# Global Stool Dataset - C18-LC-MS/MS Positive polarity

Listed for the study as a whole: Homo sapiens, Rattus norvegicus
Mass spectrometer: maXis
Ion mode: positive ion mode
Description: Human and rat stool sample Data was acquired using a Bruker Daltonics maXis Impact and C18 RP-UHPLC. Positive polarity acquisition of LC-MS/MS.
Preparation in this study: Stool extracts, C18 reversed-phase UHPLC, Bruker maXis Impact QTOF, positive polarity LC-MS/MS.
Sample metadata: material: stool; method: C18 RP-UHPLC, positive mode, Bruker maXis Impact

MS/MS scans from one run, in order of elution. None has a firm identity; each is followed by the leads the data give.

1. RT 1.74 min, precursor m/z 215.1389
vs 50-100%:
144.0818 [C10H10N+]
s 20-50%:
143.0725
m 5-20%:
107.0471,108.0778,127.0518 [C5H7N2O2+],133.0791,138.0274,138.0834,145.0803,149.0661,150.9773,151.0859 [C8H11N2O+],157.0752,195.0609
Interpretation: Best ion formula, uncertain: C10H19N2O3+. This scan alone may not settle the call. Estimated probability 0.81.

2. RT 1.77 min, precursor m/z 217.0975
vs 50-100%:
144.0807 [C10H10N+]
m 5-20%:
115.0533 [C9H7+],117.0704 [C9H9+],118.0862,126.8821,127.0527 [C10H7+],129.0993,143.0709,145.0847,147.1127,155.0599 [C10H7N2+],160.0747 [C10H10NO+],164.0747,169.0771 [C11H9N2+]
Interpretation: Ion C12H13N2O2+, likely [M+H]+ of C12H12N2O2; structure open. Estimated probability 0.72.
Candidates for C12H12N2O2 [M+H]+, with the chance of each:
N-[2-(1H-indol-3-yl)ethyl]-2-oxoacetamide, O=CC(=O)NCCc1c[nH]c2ccccc12 (0.13)
none of these (0.87)

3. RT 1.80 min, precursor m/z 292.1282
vs 50-100%:
136.0756 [C8H10NO+],188.0698 [C11H10NO2+]
s 20-50%:
132.0805 [C9H10N+],144.0789,146.0594 [C9H8NO+]
m 5-20%:
118.0645 [C8H8N+],119.0481 [C8H7O+],120.0825 [C8H10N+],129.1015 [C6H13N2O+],130.0657 [C9H8N+],134.0559 [C3H8N3O3+],186.0878 [C7H12N3O3+],188.0999,201.1059
Interpretation: Ion C14H18N3O4+, likely [M+H]+ of C14H17N3O4; structure open. This scan alone may not settle the call. Estimated probability 0.74.
Candidates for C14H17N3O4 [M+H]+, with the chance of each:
NC(CO)C(=O)NC(Cc1c[nH]c2ccccc12)C(=O)O (0.18)
none of these (0.82)

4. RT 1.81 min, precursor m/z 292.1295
vs 50-100%:
136.0752 [C8H10NO+],146.0585 [C9H8NO+],188.0705 [C11H10NO2+]
s 20-50%:
119.0485 [C8H7O+],144.0820 [C10H10N+],155.0415,170.0580,189.0724
m 5-20%:
110.0721 [C5H8N3+],120.0802 [C8H10N+],142.0639 [C10H8N+],176.0752,189.1077,195.0877
Interpretation: Ion C14H18N3O4+, likely [M+H]+ of C14H17N3O4; structure open. This scan alone may not settle the call. Estimated probability 0.73.
Candidates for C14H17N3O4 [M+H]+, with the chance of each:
NC(CO)C(=O)NC(Cc1c[nH]c2ccccc12)C(=O)O (0.18)
none of these (0.82)

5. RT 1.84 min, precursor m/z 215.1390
vs 50-100%:
144.0805 [C10H10N+]
s 20-50%:
143.0726
m 5-20%:
103.0552 [C8H7+],105.0748,117.0696 [C9H9+],126.0929 [C7H12NO+],128.0475,145.0647,145.0849,156.0773,168.0476,169.0815,176.9315,188.0690
Interpretation: Best ion formula, uncertain: C10H19N2O3+. This scan alone may not settle the call. Estimated probability 0.80.

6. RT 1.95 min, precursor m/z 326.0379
vs 50-100%:
233.0359,246.0451,261.0309,279.9958 [C9H6N5O2S2+],308.0250 [C11H10N5O2S2+]
s 20-50%:
136.0746 [C8H10NO+],232.0304,247.0490,260.0248,264.0025 [C9H6N5OS2+ from *c1sc2nc3nc(N)[nH]c(=O)c3nc2c1SC],295.0204,326.0379 [C11H12N5O3S2+ precursor]
m 5-20%:
143.0440 [C5H7N2O3+],265.0061
Interpretation: [M+H]+ of C11H11N5O3S2, probably Urothion, CSc1c(C(O)CO)sc2nc3nc(N)[nH]c(=O)c3nc12. Estimated probability 0.83.
Candidates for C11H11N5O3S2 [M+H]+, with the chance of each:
Urothion, CSc1c(C(O)CO)sc2nc3nc(N)[nH]c(=O)c3nc12 (0.83)
none of these (0.17)

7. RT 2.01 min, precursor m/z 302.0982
vs 50-100%:
168.0481 [C8H10NOS+]
s 20-50%:
135.0560 [C7H7N2O+],136.0759 [C8H10NO+],137.0825
m 5-20%:
108.0824 [C7H10N+],112.0850 [C5H10N3+],116.0710 [C5H10NO2+],167.0264 [C7H7N2OS+],169.0493,170.0474,176.0743,184.0454,269.1166,302.0973 [C15H16N3O2S+ precursor]
Interpretation: [M+H]+ of C15H15N3O2S; best candidate, uncertain: Cc1c[nH]c(CSc2nc3ccc(O)cc3[nH]2)c(C)c1=O. Class: Benzimidazoles. This scan alone may not settle the call. Estimated probability 0.53.
Candidates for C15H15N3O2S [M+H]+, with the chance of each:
Cc1c[nH]c(CSc2nc3ccc(O)cc3[nH]2)c(C)c1=O (0.53)
COc1ccnc(CSc2nc3c(O)cccc3[nH]2)c1C (in silico) (0.03)
none of these (0.44)

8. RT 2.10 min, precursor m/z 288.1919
vs 50-100%:
143.1177 [C7H15N2O+]
s 20-50%:
129.1010 [C6H13N2O+]
m 5-20%:
116.0706 [C5H10NO2+],118.0839,120.0784,128.1087 [C7H14NO+],132.1011 [C6H14NO2+],136.0231,138.0453,144.1198,171.0565,197.1009,226.0804,230.0793
Interpretation: Best ion formula, uncertain: C13H26N3O4+. Estimated probability 0.63.
Candidates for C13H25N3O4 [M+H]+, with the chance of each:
Gly-Ile-Val, CCC(C)C(NC(=O)CN)C(=O)NC(C(=O)O)C(C)C (0.05)
Gly-Val-Ile, CCC(C)C(NC(=O)C(NC(=O)CN)C(C)C)C(=O)O (0.04)
Gly-Val-Leu, CC(C)CC(NC(=O)C(NC(=O)CN)C(C)C)C(=O)O (0.04)
Gly-Leu-Val, CC(C)CC(NC(=O)CN)C(=O)NC(C(=O)O)C(C)C (0.03)
none of these (0.84)
